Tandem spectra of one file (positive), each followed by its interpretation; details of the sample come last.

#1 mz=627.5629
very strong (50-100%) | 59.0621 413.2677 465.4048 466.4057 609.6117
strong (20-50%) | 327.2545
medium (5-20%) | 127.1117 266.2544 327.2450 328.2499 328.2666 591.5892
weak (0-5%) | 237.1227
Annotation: Tentative composition C37H75N2O5+. Another ion of the same compound would help confirm this. Retention 474 s.

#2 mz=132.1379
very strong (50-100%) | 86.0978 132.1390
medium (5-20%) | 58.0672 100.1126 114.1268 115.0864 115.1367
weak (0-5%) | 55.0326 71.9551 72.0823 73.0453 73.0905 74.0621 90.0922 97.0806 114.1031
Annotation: Losses from the precursor: C2H6O to 86.0978. Tentative composition C7H18NO+. This spectrum alone may not be enough to confirm it. Retention 313 s.

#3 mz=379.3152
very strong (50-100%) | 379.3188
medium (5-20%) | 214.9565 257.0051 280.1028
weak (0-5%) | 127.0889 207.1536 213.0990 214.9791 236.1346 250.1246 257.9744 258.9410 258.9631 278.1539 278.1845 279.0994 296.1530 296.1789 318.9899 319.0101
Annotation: Tentative composition C22H44NaO3+. Another ion of the same compound would help confirm this. Retention 292 s.

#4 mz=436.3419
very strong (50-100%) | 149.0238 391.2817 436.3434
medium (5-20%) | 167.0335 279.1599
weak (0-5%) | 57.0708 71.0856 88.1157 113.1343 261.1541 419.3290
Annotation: Assigned ions: 279.1599 C16H23O4+, 149.0238 C8H5O3+. Ion C26H46NO4+, likely [M+NH4]+ of C26H42O4; structure open. Class: Benzene and substituted derivatives. Retention 471 s.

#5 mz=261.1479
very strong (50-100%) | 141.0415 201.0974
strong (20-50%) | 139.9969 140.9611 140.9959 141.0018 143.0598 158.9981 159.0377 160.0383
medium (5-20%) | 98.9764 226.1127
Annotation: Losses from the precursor: H2O + NH3 to 226.1127. Formula: undetermined. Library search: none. Retention 321 s.

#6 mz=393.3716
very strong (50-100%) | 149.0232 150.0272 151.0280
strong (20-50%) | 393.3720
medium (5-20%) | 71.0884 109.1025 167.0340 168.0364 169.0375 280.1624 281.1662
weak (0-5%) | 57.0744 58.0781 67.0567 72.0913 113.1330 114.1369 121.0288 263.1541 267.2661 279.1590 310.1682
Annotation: Tentative composition C26H49O2+. Another ion of the same compound would help confirm this. Much of the strong signal is not assigned to this ion. Retention 272 s.

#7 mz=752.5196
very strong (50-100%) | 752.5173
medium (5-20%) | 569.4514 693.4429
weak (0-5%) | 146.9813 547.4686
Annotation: Fragment formulas: 547.4686 C33H64NaO4+, 146.9813 C2H5NaO4P+. Composition C40H76NNaO8P+; not identified further. Retention 337 s.

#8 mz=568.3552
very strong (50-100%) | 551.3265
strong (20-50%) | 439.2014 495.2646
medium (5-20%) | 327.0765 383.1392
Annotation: Main product ions: 551.3265 C34H48O4P+, 495.2646 C30H40O4P+, 439.2014 C26H32O4P+, 383.1392 C22H24O4P+. Ion C34H51NO4P+, likely [M+NH4]+ of C34H47O4P; structure open. Retention 339 s.
Candidates for C34H47O4P [M+NH4]+, with the chance of each: bis(2,4-ditert-butylphenyl) phenyl phosphate, CC(C)(C)c1ccc(OP(=O)(Oc2ccccc2)Oc2ccc(C(C)(C)C)cc2C(C)(C)C)c(C(C)(C)C)c1, p=22%; CC(C)(C)c1ccc(OP(=O)(Oc2ccc(C(C)(C)C)cc2)Oc2ccc(C(C)(C)C)cc2C(C)(C)C)cc1 (in silico), p=12%; not listed, p=66%

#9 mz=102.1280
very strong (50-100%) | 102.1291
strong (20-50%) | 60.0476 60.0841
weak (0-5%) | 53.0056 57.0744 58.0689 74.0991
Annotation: Tentative composition C6H16N+. Retention 326 s.

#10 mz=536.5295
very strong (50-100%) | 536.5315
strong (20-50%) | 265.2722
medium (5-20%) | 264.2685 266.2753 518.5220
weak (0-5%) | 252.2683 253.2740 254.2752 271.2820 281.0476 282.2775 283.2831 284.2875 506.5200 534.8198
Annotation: Losses from the precursor: H2O to 518.5220. Tentative composition C35H68NO2+. What was isolated is the M+2 isotope of that ion. Retention 428 s.

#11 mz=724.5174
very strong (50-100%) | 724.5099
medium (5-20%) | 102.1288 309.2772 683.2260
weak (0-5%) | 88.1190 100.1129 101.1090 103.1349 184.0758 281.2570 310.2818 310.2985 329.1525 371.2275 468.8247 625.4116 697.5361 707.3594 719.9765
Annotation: Fragments with one fitting formula: 102.1288 C6H16N+, 100.1129 C6H14N+. Formula: undetermined. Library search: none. Retention 299 s.

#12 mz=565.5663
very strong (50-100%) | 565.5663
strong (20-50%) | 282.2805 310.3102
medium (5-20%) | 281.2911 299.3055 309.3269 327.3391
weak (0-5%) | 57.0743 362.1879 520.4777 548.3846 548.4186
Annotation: Peaks explained: 310.3102 C20H40NO+, 282.2805 C18H36NO+. Likely N-[2-(hexadecanoylamino)ethyl]octadecanamide, CCCCCCCCCCCCCCCCCC(=O)NCCNC(=O)CCCCCCCCCCCCCCC or a close isomer (C36H72N2O2, [M+H]+). Retention 461 s.
Candidates for C36H72N2O2 [M+H]+, with the chance of each: N-[2-(hexadecanoylamino)ethyl]octadecanamide, CCCCCCCCCCCCCCCCCC(=O)NCCNC(=O)CCCCCCCCCCCCCCC, p=73%; not listed, p=27%

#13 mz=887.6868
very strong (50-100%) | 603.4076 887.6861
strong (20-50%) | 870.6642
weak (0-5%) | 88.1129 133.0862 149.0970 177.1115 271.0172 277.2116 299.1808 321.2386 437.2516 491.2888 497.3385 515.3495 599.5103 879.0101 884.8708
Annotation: Losses from the precursor: NH3 to 870.6642. Fragments with one fitting formula: 88.1129 C5H14N+. Formula: undetermined. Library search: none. Retention 307 s.

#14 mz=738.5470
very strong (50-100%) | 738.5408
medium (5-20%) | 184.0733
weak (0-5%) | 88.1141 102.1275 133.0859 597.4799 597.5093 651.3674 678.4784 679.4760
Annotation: Losses from the precursor: C3H9N to 679.4760. Fragments with one fitting formula: 102.1275 C6H16N+. Formula: undetermined. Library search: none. Retention 342 s.

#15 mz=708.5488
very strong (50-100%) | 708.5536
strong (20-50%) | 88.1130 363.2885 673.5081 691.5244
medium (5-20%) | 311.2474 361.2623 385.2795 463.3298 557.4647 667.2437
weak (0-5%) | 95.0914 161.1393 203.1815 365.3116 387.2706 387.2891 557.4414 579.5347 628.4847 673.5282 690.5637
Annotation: Losses from the precursor: NH3 to 691.5244. Tentative composition C45H74NO5+. A better scan would help confirm this. Retention 436 s.

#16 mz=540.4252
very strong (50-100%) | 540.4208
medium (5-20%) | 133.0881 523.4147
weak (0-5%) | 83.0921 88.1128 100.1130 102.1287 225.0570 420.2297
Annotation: Fragments with one fitting formula: 102.1287 C6H16N+, 100.1130 C6H14N+, 88.1128 C5H14N+. Formula: undetermined. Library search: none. Retention 304 s.

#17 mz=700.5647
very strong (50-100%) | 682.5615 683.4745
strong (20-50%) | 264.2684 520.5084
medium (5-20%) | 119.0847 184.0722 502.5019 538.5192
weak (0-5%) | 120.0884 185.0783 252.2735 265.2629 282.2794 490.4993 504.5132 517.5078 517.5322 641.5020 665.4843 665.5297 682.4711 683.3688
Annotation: Tentative composition C40H78NO8+. A better scan would help confirm this. Retention 370 s.

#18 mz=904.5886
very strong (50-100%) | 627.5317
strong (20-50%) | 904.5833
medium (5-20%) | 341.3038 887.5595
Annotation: Tentative composition C47H87NO13P+. Another ion of the same compound would help confirm this. Retention 351 s.

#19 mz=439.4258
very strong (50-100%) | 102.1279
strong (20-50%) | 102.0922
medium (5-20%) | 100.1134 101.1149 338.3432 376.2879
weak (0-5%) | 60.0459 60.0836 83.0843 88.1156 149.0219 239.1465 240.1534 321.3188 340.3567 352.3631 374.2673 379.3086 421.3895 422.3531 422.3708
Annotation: Fragments with one fitting formula: 102.1279 C6H16N+, 102.0922 C5H12NO+. Candidate ion formulas, none certain: C27H55N2O2+ (44% of fragment height). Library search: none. Retention 270 s.

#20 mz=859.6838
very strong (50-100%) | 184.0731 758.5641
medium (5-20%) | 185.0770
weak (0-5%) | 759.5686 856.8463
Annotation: Tentative composition C48H96N2O8P+. Another ion of the same compound would help confirm this. Retention 384 s.

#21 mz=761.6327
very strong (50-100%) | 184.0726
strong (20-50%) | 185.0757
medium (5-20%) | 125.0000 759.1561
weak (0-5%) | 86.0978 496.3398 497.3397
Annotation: Tentatively the lipid SM 37:2;O2 (C42H83N2O6P, [M+NH4]+). What was isolated is the M+1 isotope of that ion. Retention 405 s.

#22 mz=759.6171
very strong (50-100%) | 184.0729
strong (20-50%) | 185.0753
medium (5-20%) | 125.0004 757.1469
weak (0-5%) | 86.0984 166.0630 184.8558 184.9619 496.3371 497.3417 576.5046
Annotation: Tentatively the lipid SM 37:3;O2 (C42H81N2O6P, [M+NH4]+). What was isolated is the M+1 isotope of that ion. Retention 377 s.

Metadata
Source: Rattus norvegicus
Study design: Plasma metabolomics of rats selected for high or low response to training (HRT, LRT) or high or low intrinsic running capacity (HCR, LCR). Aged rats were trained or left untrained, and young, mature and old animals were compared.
Sex: Male
Time: 126 week of age
Material: plasma
Method: RP LC-QTOF
Treatment: untrained control
Strain: high capacity runner (HCR)
Title: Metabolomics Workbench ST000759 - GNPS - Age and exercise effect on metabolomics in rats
